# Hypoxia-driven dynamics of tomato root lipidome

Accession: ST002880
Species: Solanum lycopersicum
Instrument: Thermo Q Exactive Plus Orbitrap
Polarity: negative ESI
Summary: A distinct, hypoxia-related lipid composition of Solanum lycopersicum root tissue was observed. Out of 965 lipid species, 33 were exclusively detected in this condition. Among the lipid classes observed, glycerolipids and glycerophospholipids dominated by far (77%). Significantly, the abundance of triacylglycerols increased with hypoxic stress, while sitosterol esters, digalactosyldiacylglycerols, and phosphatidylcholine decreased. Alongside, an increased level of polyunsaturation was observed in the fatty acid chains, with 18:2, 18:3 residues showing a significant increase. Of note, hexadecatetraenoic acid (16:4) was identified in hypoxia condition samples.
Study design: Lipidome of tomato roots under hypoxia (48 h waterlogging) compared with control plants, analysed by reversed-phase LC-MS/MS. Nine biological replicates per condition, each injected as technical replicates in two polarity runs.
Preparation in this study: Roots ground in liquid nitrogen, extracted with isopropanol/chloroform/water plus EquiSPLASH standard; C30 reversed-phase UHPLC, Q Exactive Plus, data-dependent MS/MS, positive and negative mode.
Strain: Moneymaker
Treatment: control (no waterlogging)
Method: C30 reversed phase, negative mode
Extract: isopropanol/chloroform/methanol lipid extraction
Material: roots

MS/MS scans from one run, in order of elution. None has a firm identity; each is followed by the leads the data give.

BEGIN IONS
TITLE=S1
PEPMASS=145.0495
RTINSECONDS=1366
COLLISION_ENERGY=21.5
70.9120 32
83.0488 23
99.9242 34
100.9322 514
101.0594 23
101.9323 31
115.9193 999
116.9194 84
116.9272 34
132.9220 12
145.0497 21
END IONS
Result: Likely inorganic or metal-containing ion. The spectrum may be mixed.

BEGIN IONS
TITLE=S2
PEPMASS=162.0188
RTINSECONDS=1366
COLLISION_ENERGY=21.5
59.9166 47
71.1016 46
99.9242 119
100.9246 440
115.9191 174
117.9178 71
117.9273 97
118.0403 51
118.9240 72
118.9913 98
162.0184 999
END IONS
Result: Likely inorganic or metal-containing ion. The spectrum may be mixed.

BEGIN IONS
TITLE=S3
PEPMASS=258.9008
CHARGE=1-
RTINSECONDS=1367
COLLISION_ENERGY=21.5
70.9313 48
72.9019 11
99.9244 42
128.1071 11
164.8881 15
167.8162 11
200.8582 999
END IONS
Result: Likely inorganic or metal-containing ion. A better scan would help confirm this.

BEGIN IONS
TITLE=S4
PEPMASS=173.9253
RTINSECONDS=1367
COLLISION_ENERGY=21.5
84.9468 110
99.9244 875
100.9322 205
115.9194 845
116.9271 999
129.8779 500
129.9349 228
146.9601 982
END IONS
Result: Likely inorganic or metal-containing ion.

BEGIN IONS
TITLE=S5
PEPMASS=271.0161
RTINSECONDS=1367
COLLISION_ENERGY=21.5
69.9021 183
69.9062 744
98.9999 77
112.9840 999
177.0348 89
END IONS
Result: Likely inorganic or metal-containing ion. A better scan would help confirm this.

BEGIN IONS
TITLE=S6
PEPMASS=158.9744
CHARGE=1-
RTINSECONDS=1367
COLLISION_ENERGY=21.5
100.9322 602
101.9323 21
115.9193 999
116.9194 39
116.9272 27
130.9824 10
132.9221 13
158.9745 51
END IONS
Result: Likely inorganic or metal-containing ion.

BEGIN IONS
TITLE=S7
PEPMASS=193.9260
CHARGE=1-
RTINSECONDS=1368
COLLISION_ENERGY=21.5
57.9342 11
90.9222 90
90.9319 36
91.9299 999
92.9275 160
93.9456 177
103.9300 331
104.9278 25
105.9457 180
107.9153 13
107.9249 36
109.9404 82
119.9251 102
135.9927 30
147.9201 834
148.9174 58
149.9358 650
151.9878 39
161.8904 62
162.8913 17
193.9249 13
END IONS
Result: Likely inorganic or metal-containing ion.

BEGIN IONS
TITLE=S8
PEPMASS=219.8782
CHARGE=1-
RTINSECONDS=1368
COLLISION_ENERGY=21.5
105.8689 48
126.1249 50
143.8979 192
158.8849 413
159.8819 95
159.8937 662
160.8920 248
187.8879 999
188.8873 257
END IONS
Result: Likely inorganic or metal-containing ion.

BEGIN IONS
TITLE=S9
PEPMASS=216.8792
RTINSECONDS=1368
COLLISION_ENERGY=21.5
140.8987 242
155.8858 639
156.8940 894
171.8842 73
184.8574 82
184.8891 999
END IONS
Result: Likely inorganic or metal-containing ion.

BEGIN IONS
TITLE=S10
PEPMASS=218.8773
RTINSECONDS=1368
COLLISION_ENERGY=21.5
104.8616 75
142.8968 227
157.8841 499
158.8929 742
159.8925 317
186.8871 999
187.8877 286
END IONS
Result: Likely inorganic or metal-containing ion.

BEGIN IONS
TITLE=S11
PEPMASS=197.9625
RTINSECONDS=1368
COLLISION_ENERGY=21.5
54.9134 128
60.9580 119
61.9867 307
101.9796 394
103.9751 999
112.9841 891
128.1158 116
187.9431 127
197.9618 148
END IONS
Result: Likely inorganic or metal-containing ion.

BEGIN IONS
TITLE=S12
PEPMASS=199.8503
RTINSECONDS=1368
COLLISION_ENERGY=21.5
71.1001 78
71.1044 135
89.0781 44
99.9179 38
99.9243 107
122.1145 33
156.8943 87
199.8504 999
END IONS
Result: Likely inorganic or metal-containing ion. A better scan would help confirm this.

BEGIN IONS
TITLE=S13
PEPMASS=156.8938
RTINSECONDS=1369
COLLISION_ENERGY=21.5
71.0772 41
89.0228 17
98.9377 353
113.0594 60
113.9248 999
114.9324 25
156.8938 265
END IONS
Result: Likely inorganic or metal-containing ion. The spectrum may be mixed.

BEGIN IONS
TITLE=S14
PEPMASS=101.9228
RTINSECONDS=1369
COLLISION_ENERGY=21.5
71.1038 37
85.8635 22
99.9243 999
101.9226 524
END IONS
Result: Likely inorganic or metal-containing ion. A better scan would help confirm this. The spectrum may be mixed.

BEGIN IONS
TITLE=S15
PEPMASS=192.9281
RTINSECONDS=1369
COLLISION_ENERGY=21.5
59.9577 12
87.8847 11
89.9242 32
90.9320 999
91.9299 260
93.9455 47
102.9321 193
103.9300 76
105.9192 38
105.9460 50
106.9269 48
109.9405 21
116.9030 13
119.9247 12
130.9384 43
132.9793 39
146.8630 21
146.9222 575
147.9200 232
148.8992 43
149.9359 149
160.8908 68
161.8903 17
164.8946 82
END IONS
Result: Likely inorganic or metal-containing ion.

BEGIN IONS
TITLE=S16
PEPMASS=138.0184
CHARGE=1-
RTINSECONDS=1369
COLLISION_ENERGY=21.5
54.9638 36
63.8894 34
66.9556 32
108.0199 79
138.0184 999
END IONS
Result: Likely inorganic or metal-containing ion.

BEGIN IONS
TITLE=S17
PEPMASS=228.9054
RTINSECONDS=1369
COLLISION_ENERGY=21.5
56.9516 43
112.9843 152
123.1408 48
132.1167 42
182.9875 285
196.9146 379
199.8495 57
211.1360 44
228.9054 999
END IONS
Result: Likely inorganic or metal-containing ion.

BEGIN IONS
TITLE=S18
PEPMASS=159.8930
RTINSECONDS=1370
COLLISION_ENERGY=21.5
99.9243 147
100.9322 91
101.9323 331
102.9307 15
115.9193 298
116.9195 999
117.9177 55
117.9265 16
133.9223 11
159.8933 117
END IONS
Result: Likely inorganic or metal-containing ion. The spectrum may be mixed.

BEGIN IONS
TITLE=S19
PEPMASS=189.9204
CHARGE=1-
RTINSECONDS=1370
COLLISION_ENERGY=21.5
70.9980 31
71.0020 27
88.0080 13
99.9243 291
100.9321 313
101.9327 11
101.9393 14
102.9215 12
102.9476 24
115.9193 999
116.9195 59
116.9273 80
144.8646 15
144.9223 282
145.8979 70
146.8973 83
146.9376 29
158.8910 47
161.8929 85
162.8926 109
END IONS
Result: Likely inorganic or metal-containing ion.
